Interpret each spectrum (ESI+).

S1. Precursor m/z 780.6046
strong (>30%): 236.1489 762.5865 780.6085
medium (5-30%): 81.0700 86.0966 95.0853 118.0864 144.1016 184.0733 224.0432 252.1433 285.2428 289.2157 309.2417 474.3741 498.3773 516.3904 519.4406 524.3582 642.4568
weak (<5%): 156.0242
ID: Fragments with one fitting formula: 118.0864 C5H12NO2+, 95.0853 C7H11+, 86.0966 C5H12N+, 81.0700 C6H9+. Eluted at 539 s.

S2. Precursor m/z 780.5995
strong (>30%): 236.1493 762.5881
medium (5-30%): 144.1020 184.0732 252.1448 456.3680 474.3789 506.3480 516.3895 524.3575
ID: Neutral losses: H2O to 762.5881. Fragments with one fitting formula: 144.1020 C7H14NO2+. Eluted at 546 s.

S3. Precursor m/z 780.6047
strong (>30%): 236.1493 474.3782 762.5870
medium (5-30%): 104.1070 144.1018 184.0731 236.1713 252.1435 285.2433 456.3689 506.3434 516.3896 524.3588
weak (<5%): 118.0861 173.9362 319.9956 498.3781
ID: Fragments with one fitting formula: 144.1018 C7H14NO2+, 104.1070 C5H14NO+. Eluted at 548 s.

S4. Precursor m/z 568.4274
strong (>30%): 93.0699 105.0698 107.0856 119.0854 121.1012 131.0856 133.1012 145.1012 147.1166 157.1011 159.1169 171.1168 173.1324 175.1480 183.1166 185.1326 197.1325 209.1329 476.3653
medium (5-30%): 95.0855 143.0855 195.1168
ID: Formula candidates: C36H59NO2P+, score 0.13. Fragments with one fitting formula: 173.1324 C13H17+, 171.1168 C13H15+, 159.1169 C12H15+, 157.1011 C12H13+, 147.1166 C11H15+, 145.1012 C11H13+, 143.0855 C11H11+, 133.1012 C10H13+, 131.0856 C10H11+, 121.1012 C9H13+, 119.0854 C9H11+, 107.0856 C8H11+, 105.0698 C8H9+, 95.0855 C7H11+, 93.0699 C7H9+. Eluted at 544 s.

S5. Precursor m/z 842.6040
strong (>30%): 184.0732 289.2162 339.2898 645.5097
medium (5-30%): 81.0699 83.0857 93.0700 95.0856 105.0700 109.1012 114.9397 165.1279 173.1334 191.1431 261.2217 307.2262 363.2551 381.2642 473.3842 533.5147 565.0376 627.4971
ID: Fragments with one fitting formula: 165.1279 C11H17O+, 109.1012 C8H13+, 105.0700 C8H9+, 95.0856 C7H11+, 93.0700 C7H9+, 83.0857 C6H11+, 81.0699 C6H9+. Eluted at 552 s.

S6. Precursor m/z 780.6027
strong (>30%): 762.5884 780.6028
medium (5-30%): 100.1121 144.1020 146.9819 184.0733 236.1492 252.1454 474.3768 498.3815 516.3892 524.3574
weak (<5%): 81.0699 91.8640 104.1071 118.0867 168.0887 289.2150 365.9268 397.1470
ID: Fragments with one fitting formula: 144.1020 C7H14NO2+, 100.1121 C6H14N+. Eluted at 534 s.

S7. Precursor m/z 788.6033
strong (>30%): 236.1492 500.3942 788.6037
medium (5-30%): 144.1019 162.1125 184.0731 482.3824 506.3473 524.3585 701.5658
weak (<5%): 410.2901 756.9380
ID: Fragments with one fitting formula: 162.1125 C7H16NO3+, 144.1019 C7H14NO2+. Eluted at 551 s.

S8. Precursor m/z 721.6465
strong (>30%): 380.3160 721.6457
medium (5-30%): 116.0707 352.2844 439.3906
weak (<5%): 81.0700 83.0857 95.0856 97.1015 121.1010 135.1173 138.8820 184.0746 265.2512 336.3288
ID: Formula candidates: C44H85N2O5+, score 0.69. Assuming C44H85N2O5+: peaks explained: 439.3906 C26H51N2O3+, 380.3160 C23H42NO3+, 352.2844 C21H38NO3+, 121.1010 C9H13+, 116.0707 C5H10NO2+, 97.1015 C7H13+, 95.0856 C7H11+, 83.0857 C6H11+, 81.0700 C6H9+. Eluted at 535 s.

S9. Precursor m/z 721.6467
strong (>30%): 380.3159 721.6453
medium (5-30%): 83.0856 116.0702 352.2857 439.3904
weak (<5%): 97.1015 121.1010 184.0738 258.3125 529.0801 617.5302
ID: Formula candidates: C44H85N2O5+, score 0.54. Assuming C44H85N2O5+: main product ions: 439.3904 C26H51N2O3+, 380.3159 C23H42NO3+, 352.2857 C21H38NO3+, 121.1010 C9H13+, 116.0702 C5H10NO2+, 97.1015 C7H13+, 83.0856 C6H11+. Eluted at 541 s.

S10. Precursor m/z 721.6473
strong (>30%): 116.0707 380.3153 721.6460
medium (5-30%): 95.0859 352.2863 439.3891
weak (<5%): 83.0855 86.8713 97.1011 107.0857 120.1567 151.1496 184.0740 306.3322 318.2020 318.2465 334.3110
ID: Formula candidates: C44H85N2O5+, score 0.24. Fragments with one fitting formula: 116.0707 C5H10NO2+, 107.0857 C8H11+, 97.1011 C7H13+, 95.0859 C7H11+, 83.0855 C6H11+. Eluted at 552 s.

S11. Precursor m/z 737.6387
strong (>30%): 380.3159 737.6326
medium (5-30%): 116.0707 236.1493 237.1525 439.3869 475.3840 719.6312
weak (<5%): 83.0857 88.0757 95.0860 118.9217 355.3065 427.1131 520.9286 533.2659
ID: Fragments with one fitting formula: 116.0707 C5H10NO2+, 95.0860 C7H11+, 88.0757 C4H10NO+, 83.0857 C6H11+. Eluted at 544 s.

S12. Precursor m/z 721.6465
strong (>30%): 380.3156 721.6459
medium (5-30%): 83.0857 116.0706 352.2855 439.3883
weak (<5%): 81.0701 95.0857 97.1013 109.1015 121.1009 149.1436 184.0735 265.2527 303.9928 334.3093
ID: Formula candidates: C44H85N2O5+, score 0.61. Assuming C44H85N2O5+: fragments: 439.3883 C26H51N2O3+, 380.3156 C23H42NO3+, 352.2855 C21H38NO3+, 334.3093 C22H40NO+, 265.2527 C18H33O+, 116.0706 C5H10NO2+, 109.1015 C8H13+, 97.1013 C7H13+, 95.0857 C7H11+, 83.0857 C6H11+, 81.0701 C6H9+. Eluted at 547 s.

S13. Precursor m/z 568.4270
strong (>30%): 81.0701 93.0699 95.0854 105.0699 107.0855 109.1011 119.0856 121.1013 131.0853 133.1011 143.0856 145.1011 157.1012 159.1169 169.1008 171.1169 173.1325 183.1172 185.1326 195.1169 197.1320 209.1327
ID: Formula candidates: C38H54N3O+, score 0.31. Fragments with one fitting formula: 173.1325 C13H17+, 171.1169 C13H15+, 169.1008 C13H13+, 159.1169 C12H15+, 157.1012 C12H13+, 145.1011 C11H13+, 143.0856 C11H11+, 133.1011 C10H13+, 131.0853 C10H11+, 121.1013 C9H13+, 119.0856 C9H11+, 109.1011 C8H13+, 107.0855 C8H11+, 105.0699 C8H9+, 95.0854 C7H11+, 93.0699 C7H9+, 81.0701 C6H9+. Eluted at 550 s.

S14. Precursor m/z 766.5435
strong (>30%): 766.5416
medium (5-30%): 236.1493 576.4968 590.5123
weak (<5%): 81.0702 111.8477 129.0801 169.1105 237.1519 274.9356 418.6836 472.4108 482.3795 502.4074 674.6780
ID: Tentatively CCCCCC=CCCCCCCCCCC(O)C(COC1OC(C(=O)O)C(O)C(O)C1O)NC(=O)C(O)CCCCCCCCCCCCCC or a related isomer (C41H77NO10, [M+Na]+). Likely class: Sphingolipids. This ion alone may not settle the call. Eluted at 556 s.
Peak assignments: m/z 766.5416 C41H77NNaO10+ (precursor) | m/z 590.5123 C35H69NNaO4+ (loss of C6H8O6) | m/z 472.4108 C29H55NNaO2+ | m/z 236.1493 C10H22NO5+ | m/z 81.0702 C6H9+

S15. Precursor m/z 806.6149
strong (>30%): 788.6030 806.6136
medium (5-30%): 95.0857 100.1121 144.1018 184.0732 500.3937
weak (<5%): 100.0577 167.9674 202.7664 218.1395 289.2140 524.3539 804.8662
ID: Neutral losses: H2O to 788.6030. Fragments with one fitting formula: 144.1018 C7H14NO2+, 100.1121 C6H14N+, 95.0857 C7H11+. Eluted at 537 s.

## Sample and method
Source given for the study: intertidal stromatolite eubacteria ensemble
Instrument: Q Exactive
Preparation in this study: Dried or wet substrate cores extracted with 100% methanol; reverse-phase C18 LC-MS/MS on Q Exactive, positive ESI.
Sample: method: C18 reverse phase, positive ESI, Q Exactive; core depth: top; setting: Middle of pool; extract: methanol (100%); material: stromatolite substrate core; time: day 1
Project: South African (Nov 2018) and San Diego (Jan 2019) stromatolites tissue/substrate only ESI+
